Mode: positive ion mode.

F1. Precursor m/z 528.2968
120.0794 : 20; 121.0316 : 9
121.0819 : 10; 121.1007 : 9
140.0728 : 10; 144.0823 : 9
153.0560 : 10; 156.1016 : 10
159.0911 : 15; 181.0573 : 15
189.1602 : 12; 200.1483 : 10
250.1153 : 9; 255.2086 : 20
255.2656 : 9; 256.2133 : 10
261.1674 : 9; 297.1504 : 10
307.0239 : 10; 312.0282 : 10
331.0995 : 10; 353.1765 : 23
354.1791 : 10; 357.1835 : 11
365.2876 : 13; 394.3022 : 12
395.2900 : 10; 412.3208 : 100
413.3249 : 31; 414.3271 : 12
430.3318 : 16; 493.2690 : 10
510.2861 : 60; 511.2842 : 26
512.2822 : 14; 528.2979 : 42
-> Ion formula probably C27H46NO7S+. Likely class: Steroids and steroid derivatives. Retention time: 317 s.
Fragment ions: 120.0794: C8H10N+; 121.0316: C4H9O2S+; 121.1007: C9H13+; 156.1016: C8H14NO2+; 255.2086: C19H27+; 255.2656: C17H35O+; 297.1504: C16H25O3S+; 353.1765: C19H29O4S+; 412.3208: C24H46NO2S+; 430.3318: C27H44NO3+; 510.2861: C27H44NO6S+; 528.2979: C27H46NO7S+ (precursor)

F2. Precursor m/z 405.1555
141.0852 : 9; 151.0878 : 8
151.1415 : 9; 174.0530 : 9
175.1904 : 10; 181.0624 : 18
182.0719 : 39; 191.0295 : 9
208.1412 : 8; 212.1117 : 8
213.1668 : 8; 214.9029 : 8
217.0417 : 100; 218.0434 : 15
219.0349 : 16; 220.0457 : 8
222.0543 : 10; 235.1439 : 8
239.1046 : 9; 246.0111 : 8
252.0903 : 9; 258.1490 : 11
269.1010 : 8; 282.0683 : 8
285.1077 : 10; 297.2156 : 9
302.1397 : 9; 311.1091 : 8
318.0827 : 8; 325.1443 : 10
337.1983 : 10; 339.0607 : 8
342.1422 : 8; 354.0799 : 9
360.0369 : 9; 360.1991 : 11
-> Ion formula probably C21H26ClN2O4+. Retention time: 320 s.
Fragment ions: 151.0878: C7H16ClO+; 181.0624: C7H14ClO3+; 182.0719: C10H13ClN+; 217.0417: C13H10ClO+; 222.0543: C14H8NO2+; 258.1490: C16H20NO2+
Ranked candidates for C21H25ClN2O4 [M+H]+: 9% O=C(O)COCCN1CCN(C(c2ccccc2)c2ccc(Cl)c(O)c2)CC1 (in silico); 3% O=C(O)COCCN1CCN(C(c2ccc(O)cc2)c2ccccc2Cl)CC1 (in silico); 88% something else

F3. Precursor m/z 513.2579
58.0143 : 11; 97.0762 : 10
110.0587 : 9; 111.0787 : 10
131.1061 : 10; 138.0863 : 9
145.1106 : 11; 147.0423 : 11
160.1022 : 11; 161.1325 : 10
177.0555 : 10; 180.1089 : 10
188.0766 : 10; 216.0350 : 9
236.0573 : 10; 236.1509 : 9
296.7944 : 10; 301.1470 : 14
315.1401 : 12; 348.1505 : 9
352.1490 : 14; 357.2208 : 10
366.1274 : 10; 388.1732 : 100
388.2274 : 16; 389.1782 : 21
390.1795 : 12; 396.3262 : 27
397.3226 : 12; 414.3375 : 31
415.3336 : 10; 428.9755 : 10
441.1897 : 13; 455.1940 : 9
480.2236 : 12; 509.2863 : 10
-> Fragments with one fitting formula: 161.1325 C12H17+, 97.0762 C5H9N2+. No formula scored well. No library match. Retention time: 329 s.

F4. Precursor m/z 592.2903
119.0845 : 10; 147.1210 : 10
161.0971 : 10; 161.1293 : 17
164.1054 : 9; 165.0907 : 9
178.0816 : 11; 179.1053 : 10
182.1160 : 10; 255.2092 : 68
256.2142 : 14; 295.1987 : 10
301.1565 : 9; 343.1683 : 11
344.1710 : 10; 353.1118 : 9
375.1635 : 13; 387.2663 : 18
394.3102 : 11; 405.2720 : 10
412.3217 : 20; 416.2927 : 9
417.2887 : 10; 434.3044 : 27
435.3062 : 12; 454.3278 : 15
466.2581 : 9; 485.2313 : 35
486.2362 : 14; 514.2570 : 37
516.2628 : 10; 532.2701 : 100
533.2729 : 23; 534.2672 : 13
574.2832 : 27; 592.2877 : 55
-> Ion C29H47NNaO8S+, likely [M+Na]+ of C29H47NO8S; structure open. Retention time: 360 s.
Fragment ions: 119.0845: C9H11+; 164.1054: C10H14NO+; 165.0907: C10H13O2+; 178.0816: C11H14S+•; 179.1053: C11H15O2+; 182.1160: C10H16NO2+; 343.1683: C19H28NaO2S+; 454.3278: C27H45NNaO3+; 592.2877: C29H47NNaO8S+ (precursor)

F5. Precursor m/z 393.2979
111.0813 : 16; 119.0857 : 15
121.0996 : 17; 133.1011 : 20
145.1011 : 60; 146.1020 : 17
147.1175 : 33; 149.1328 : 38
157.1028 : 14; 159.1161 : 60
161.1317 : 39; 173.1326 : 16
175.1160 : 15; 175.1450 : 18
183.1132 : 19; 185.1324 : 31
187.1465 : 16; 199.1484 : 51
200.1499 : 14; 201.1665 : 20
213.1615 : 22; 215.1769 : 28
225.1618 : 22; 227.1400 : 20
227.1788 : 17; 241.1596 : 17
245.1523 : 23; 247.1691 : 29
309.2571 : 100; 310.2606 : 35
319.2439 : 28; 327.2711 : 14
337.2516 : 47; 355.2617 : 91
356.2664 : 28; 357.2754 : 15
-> Tentatively Deoxycholic acid, CC(CCC(=O)O)C1CCC2C3CCC4CC(O)CCC4(C)C3CC(O)C12C or a related isomer (C24H40O4, [M+H]+). Retention time: 466 s.

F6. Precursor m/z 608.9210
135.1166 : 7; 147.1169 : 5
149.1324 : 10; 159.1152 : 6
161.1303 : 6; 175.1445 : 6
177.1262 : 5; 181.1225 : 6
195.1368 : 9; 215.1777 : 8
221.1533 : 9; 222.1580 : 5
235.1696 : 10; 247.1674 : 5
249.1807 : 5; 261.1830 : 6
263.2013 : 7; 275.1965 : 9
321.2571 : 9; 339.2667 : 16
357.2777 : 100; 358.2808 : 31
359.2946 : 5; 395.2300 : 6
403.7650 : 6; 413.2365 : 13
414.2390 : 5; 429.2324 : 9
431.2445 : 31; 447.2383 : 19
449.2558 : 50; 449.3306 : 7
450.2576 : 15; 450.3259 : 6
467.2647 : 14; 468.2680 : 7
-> Fragments with one fitting formula: 149.1324 C11H17+, 147.1169 C11H15+, 135.1166 C10H15+. No formula scored well. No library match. Retention time: 504 s.

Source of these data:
Listed for the study as a whole: Homo sapiens, Rattus norvegicus
Acquired on: maXis
Preparation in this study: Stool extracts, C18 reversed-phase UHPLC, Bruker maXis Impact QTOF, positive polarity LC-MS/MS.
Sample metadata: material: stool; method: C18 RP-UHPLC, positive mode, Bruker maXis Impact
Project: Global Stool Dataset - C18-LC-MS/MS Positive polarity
